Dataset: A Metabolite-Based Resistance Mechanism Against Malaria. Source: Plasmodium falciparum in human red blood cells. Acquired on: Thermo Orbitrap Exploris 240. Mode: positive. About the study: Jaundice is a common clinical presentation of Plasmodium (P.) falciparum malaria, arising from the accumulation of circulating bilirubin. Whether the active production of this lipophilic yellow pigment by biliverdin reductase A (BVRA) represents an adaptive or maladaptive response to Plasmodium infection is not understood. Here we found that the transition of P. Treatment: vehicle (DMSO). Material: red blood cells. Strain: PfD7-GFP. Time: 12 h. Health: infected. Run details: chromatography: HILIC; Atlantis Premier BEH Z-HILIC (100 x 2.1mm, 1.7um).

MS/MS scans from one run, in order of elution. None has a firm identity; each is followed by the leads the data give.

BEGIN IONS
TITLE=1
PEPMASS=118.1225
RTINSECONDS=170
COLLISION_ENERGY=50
44.0497 9 C2H6N+ (C4H10O lost)
55.0543 16 C4H7+ (C2H9NO lost)
58.0653 23 C3H8N+ (C3H8O lost)
59.0730 30
72.0807 100 C4H10N+ (C2H6O lost)
86.0351 19
100.1121 29 C6H14N+ (H2O lost)
118.1225 92 C6H16NO+ precursor
END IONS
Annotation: Tentatively N,N-Diethylethanolamine, CCN(CC)CCO or a related isomer (C6H15NO, [M+H]+). Class: Organonitrogen compounds. Estimated probability 0.67. The spectrum may be mixed.
Chance of each structure for C6H15NO [M+H]+: N,N-Diethylethanolamine, CCN(CC)CCO: 44%; other: 56%

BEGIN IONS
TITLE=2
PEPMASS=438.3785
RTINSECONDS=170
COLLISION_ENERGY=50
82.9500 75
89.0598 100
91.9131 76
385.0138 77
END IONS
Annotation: Ion formula probably C23H52NO6+. A better scan would help confirm this. Some main peaks are unassigned, so the spectrum may be mixed.

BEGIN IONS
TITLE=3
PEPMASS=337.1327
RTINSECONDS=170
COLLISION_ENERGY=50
93.0091 42 C4HN2O+
108.0680 42 C6H8N2+•
137.0172 100 C6H5N2S+
168.0582 91 C7H10N3S+
322.1108 75
337.1341 48 C15H21N4O3S+ precursor
END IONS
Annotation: Ion formula probably C15H21N4O3S+. A better scan would help confirm this. Estimated probability 0.71. The spectrum may be mixed.

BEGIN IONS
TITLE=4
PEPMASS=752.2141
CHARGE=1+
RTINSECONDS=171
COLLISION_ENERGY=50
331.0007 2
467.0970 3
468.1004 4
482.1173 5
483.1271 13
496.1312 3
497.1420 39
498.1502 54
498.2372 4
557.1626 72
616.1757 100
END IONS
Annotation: Ranked ion formulas (unconfirmed): C32H38N3O18+ (100% of fragment height).

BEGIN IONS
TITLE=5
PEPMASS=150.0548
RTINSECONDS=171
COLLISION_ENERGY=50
67.0544 34 C5H7+ (C3HNO2 lost)
74.0703 9
94.0649 50 C6H8N+ (C2O2 lost)
122.0602 30 C7H8NO+ (CO lost)
141.9862 9
150.0549 100 C8H8NO2+ precursor
END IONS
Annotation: Likely formula C8H7NO2 ([M+H]+, ion C8H8NO2+). Estimated probability 0.85.
Chance of each structure: 6-methylpyridine-2,4-dicarbaldehyde, Cc1cc(C=O)cc(C=O)n1 as [M+H]+: 14%; Pyridoxal, Cc1ncc(CO)c(C=O)c1O as [M+H-H2O]+: 3%; other: 83%

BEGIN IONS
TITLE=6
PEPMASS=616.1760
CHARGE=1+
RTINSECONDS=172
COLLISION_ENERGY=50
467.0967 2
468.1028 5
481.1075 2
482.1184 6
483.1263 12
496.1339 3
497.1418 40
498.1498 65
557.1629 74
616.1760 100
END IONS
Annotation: Ranked ion formulas (unconfirmed): C28H30N3O13+ (98% of fragment height). If right, neutral C28H29N3O13, [M+H]+. Under C28H30N3O13+: fragments: 498.1498 C24H24N3O9+, 496.1339 C24H22N3O9+, 482.1184 C23H20N3O9+, 468.1028 C22H18N3O9+.

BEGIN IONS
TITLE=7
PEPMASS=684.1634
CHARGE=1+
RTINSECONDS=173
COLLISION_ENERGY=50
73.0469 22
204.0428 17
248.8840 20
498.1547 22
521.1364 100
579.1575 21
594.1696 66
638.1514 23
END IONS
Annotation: Likely siloxane background ion. A better scan would help confirm this. Estimated probability 0.93.

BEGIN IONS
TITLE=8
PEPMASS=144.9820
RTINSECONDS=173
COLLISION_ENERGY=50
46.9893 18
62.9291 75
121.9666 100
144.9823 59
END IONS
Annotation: Likely inorganic or metal-containing ion. A better scan would help confirm this. Estimated probability 0.78.
